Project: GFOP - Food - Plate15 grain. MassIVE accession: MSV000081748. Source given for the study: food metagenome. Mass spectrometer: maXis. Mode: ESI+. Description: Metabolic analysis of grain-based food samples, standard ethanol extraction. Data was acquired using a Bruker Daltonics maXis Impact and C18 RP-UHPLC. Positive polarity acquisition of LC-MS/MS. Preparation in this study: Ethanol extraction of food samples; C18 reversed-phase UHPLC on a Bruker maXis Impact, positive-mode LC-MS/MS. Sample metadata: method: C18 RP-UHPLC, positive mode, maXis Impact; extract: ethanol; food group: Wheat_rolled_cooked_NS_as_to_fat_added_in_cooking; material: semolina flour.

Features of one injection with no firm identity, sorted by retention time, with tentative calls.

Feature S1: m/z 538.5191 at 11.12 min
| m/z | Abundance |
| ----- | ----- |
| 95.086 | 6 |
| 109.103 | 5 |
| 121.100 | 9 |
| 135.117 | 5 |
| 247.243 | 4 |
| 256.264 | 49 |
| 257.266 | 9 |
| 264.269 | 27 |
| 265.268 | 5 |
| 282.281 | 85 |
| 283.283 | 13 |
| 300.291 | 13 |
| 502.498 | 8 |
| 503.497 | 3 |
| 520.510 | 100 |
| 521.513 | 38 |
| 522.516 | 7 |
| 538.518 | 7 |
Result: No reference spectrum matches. No formula scored well. Low-mass fragments fit 135.117 C10H15+, 95.086 C7H11+.

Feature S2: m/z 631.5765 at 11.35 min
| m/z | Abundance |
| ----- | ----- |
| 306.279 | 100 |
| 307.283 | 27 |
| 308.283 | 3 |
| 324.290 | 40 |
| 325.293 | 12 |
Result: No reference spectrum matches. Ranked ion formulas (unconfirmed): C40H75N2O3+ 0.31.

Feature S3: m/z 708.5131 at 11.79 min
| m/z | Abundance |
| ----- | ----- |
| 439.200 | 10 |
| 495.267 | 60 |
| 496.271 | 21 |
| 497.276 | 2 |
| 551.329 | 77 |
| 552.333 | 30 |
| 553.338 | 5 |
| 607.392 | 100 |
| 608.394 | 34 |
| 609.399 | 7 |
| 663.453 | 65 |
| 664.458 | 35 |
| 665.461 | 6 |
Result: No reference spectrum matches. Ranked ion formulas (unconfirmed): C51H66NO+ 0.11. Mass differences fit C2H7N to 663.453.

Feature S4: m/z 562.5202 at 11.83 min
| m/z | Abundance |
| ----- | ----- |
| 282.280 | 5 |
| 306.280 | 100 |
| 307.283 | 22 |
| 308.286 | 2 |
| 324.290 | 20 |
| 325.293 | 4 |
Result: C36H68NO3+; most likely C36H67NO3 as [M+H]+. No structure assigned. Class: Fatty Acyls. Estimated probability 0.75.
Peaks:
324.290 C20H38NO2+
306.280 C20H36NO+
282.280 C18H36NO+
Possible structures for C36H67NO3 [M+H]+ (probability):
CCCCCC=CCC=CCCCCCCCC(=O)NCCOC(=O)CCCCCCCCCCCCCCC (in silico) 0.15
N-hexadecanoyl-N-(2-hydroxyethyl)octadeca-9,12-dienamide, CCCCCC=CCC=CCCCCCCCC(=O)N(CCO)C(=O)CCCCCCCCCCCCCCC 0.07
2-(hexadecanoylamino)ethyl (9Z,12Z)-octadeca-9,12-dienoate, CCCCCC=CCC=CCCCCCCCC(=O)OCCNC(=O)CCCCCCCCCCCCCCC 0.06
other 0.72

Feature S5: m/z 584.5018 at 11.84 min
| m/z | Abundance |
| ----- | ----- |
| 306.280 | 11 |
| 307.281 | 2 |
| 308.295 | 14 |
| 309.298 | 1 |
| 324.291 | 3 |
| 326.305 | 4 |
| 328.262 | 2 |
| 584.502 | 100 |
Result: C36H67NNaO3+; most likely C36H67NO3 as [M+Na]+. No structure assigned. This ion alone may not settle the call. Estimated probability 0.72.
Peaks:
584.502 C36H67NNaO3+ (precursor)
328.262 C20H35NNaO+
326.305 C20H40NO2+
324.291 C20H38NO2+
308.295 C20H38NO+
306.280 C20H36NO+

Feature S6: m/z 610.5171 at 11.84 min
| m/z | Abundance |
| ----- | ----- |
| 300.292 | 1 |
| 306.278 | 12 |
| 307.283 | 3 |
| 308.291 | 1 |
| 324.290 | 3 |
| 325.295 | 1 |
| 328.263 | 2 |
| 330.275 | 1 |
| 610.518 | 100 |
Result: C38H69NNaO3+; most likely C38H69NO3 as [M+Na]+. No structure assigned. Class: Fatty Acyls. This ion alone may not settle the call. Estimated probability 0.86.
Peaks:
610.518 C38H69NNaO3+ (precursor)
328.263 C22H34NO+
324.290 C20H38NO2+
306.278 C20H36NO+

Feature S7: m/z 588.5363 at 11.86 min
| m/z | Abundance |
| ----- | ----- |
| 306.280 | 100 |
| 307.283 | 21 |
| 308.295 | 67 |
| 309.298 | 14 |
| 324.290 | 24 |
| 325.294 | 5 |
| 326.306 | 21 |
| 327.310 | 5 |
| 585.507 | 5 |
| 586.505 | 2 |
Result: C38H70NO3+; most likely C38H69NO3 as [M+H]+. No structure assigned. Estimated probability 0.89.
Peaks:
326.306 C20H40NO2+
324.290 C20H38NO2+
308.295 C20H38NO+
306.280 C20H36NO+
Possible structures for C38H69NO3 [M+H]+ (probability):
CCCCCC=CCC=CCCCCCCCC(=O)NCCOC(=O)CCCCCCCC=CCCCCCCCC (in silico) 0.19
other 0.81

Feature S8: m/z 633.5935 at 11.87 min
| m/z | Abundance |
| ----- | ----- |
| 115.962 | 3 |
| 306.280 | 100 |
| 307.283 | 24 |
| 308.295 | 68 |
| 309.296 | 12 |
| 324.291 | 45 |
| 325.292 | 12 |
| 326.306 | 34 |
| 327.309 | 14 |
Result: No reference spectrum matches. Ranked ion formulas (unconfirmed): C40H77N2O3+ 0.77. Top candidate: [M+H]+ of C40H76N2O3. Assuming C40H77N2O3+: assigned ions: 326.306 C20H40NO2+, 324.291 C20H38NO2+, 308.295 C20H38NO+, 306.280 C20H36NO+.

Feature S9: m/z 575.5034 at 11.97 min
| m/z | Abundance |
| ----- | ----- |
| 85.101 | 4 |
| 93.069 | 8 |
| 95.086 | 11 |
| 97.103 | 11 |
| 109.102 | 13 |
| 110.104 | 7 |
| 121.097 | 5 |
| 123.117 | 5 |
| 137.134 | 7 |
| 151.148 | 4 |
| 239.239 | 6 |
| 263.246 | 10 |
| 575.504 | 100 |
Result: Ion formula probably C37H67O4+. Estimated probability 0.56.
Peaks:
575.504 C37H67O4+ (precursor)
151.148 C11H19+
123.117 C9H15+
109.102 C8H13+
95.086 C7H11+
93.069 C7H9+
85.101 C6H13+

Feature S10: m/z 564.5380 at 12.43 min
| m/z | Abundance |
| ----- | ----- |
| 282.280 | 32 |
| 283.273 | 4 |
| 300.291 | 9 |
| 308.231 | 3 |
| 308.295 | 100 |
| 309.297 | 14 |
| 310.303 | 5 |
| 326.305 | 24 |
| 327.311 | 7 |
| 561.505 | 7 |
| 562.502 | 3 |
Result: C36H70NO3+; most likely C36H69NO3 as [M+H]+. No structure assigned. Class: Fatty Acyls. Estimated probability 0.79.
Peaks:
326.305 C20H40NO2+
308.295 C20H38NO+
282.280 C18H36NO+
Possible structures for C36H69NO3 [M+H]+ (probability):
CCCCCCCCC=CCCCCCCCC(=O)OCCNC(=O)CCCCCCCCCCCCCCC (in silico) 0.10
CCCCCCCCC=CCCCCCCCC(=O)NCCOC(=O)CCCCCCCCCCCCCCC (in silico) 0.09
N-hexadecanoyl-N-(2-hydroxyethyl)octadec-9-enamide, CCCCCCCCC=CCCCCCCCC(=O)N(CCO)C(=O)CCCCCCCCCCCCCCC 0.05
other 0.76

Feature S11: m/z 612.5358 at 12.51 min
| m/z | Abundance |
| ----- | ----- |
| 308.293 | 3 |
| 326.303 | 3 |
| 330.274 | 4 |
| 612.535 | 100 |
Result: The ion is C38H71NNaO3+. This ion alone may not settle the call.

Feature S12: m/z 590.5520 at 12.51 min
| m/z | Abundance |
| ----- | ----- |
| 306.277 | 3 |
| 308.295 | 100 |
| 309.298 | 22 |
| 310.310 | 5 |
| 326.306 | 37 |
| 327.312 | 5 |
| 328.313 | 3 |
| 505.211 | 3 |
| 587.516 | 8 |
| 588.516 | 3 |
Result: [M+H]+ of C38H71NO3; a weak lead is 2-[(9Z)-octadecenoylamino]ethyl (9Z)-octadecenoate, CCCCCCCCC=CCCCCCCCC(=O)NCCOC(=O)CCCCCCCC=CCCCCCCCC or something close to it. Class: Fatty Acyls. Estimated probability 0.60.
Peaks:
326.306 C20H40NO2+
310.310 C20H40NO+
308.295 C20H38NO+
Possible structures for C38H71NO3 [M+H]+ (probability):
2-[(9Z)-octadecenoylamino]ethyl (9Z)-octadecenoate, CCCCCCCCC=CCCCCCCCC(=O)NCCOC(=O)CCCCCCCC=CCCCCCCCC 0.60
other 0.40

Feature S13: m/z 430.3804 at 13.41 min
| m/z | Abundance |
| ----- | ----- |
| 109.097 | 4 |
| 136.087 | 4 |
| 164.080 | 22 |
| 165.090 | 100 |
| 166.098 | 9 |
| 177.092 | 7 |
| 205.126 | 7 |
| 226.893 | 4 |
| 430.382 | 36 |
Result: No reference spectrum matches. Ranked ion formulas (unconfirmed): C27H48N3O+ 0.09.

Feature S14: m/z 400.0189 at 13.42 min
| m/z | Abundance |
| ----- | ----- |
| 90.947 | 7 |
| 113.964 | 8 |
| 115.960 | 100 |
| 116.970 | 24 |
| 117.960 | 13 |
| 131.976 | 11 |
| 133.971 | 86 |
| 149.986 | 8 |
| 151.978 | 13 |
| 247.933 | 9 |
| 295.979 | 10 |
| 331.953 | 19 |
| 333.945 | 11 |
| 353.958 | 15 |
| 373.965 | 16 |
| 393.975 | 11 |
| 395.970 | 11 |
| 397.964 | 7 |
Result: Likely inorganic or metal-containing ion. Estimated probability 0.80.
